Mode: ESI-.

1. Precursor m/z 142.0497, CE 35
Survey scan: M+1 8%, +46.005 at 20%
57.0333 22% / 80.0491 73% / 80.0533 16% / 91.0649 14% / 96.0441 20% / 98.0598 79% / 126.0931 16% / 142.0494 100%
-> Mass differences fit CO2 to 98.0598, CH2O2 to 96.0441. Eluted at 222 s.

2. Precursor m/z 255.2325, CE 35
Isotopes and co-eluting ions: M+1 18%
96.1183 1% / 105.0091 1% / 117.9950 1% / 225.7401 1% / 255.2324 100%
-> Ion formula probably C16H31O2-. Eluted at 199 s.

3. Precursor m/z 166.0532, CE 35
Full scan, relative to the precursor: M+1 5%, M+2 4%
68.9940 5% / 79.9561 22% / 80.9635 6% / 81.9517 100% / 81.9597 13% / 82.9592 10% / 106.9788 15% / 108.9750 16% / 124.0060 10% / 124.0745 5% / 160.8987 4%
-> Reads as inorganic or metal-containing ion. (p = 0.80). Eluted at 231 s.

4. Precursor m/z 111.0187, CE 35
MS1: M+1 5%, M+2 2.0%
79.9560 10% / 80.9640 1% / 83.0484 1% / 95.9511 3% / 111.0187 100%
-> Reads as inorganic or metal-containing ion. This scan alone may not settle the call. (p = 0.78). Eluted at 238 s.

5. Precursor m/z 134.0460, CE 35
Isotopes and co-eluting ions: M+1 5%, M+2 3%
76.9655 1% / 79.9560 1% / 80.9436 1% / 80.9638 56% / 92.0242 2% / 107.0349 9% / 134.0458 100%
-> Mass differences fit HCN to 107.0349. Fragments with one fitting formula: 107.0349 C3H7O4-. Eluted at 203 s.

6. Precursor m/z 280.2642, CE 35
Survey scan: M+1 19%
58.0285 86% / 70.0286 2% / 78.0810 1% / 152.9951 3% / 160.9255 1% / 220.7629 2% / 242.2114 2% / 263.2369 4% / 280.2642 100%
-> The ion is C18H34NO-. Eluted at 221 s.

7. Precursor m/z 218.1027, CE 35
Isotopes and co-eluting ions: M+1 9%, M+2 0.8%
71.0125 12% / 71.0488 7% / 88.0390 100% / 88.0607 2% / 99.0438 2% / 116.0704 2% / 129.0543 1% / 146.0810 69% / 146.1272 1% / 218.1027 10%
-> The ion is C9H16NO5-. Eluted at 218 s.

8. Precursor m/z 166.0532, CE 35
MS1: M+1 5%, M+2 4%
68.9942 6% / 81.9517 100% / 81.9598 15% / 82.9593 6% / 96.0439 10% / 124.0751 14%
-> Reads as inorganic or metal-containing ion. (p = 0.80). Eluted at 205 s.

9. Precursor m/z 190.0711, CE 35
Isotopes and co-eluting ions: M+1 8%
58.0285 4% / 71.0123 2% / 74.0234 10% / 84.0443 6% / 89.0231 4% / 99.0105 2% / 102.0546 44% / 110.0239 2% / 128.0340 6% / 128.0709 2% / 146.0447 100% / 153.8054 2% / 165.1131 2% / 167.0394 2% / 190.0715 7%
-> Ion formula probably C7H12NO5-. This spectrum alone may not be enough to confirm it. Eluted at 228 s.

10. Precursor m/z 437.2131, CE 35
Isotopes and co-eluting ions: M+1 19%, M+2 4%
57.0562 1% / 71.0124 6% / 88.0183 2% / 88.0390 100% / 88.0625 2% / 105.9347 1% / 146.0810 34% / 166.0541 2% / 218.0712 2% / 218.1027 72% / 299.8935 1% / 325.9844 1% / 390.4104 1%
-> The ion is C18H33N2O10-. Another ion of the same compound would help confirm this. Eluted at 209 s.

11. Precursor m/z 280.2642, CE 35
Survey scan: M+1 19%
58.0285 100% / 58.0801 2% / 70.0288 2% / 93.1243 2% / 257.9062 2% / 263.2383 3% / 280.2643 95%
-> The ion is C18H34NO-. Eluted at 196 s.

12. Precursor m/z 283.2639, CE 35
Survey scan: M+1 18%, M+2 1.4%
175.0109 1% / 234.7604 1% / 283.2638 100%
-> Ion formula probably C18H35O2-. This scan alone may not settle the call. Eluted at 215 s.

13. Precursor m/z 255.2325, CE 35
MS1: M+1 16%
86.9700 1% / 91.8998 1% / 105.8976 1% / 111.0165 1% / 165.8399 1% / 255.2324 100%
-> Ion formula probably C16H31O2-. Eluted at 225 s.

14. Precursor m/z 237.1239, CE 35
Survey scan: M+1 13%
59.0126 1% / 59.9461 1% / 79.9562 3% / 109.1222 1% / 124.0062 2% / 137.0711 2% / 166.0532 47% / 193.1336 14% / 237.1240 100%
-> Ion formula probably C12H17N2O3-. This scan alone may not settle the call. Eluted at 199 s.

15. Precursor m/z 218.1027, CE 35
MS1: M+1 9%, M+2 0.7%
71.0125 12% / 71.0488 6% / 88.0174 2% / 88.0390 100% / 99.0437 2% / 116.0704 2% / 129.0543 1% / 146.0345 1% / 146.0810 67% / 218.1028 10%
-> C9H17NO5, seen as [M-H]-; assigned to pantothenic acid, CC(C)(CO)C(O)C(=O)NCCC(=O)O. Eluted at 192 s.

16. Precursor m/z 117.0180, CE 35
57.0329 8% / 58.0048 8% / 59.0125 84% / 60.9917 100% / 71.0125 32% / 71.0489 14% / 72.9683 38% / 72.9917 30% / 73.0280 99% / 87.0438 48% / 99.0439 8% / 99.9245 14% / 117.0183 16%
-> Mass differences fit CO2 to 73.0280, CH2O2 to 71.0125. The spectrum may be mixed. Eluted at 238 s.

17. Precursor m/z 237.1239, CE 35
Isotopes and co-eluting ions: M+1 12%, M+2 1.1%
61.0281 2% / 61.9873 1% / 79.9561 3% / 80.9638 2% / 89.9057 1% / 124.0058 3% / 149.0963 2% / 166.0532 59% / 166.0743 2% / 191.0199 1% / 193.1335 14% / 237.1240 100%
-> Ion formula probably C12H17N2O3-. This scan alone may not settle the call. Eluted at 228 s.

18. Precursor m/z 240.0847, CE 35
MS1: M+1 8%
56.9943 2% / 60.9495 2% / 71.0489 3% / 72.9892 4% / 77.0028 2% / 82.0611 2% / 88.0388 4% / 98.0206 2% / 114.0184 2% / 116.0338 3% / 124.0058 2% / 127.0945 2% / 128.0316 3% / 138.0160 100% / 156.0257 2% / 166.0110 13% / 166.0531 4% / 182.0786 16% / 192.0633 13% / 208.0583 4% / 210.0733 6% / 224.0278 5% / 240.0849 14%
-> The ion is C9H15NNaO5-. Another ion of the same compound would help confirm this. Eluted at 218 s.

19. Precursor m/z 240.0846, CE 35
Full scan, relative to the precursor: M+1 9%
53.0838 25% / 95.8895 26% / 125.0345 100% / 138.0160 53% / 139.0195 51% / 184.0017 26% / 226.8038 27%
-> The ion is C9H15NNaO5-. Another ion of the same compound would help confirm this. Some main peaks are unassigned, so the spectrum may be mixed. Eluted at 193 s.

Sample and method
Species: Mus musculus
Acquired on: Thermo Q Exactive Orbitrap
Treatment: 13C-glucose infusion of dam for 3 hours
Time: embryonic day 15
Health: diabetic pregnancy (hyperglycemic)
Material: fetal heart
Genotype: Akita diabetic dam
Sample: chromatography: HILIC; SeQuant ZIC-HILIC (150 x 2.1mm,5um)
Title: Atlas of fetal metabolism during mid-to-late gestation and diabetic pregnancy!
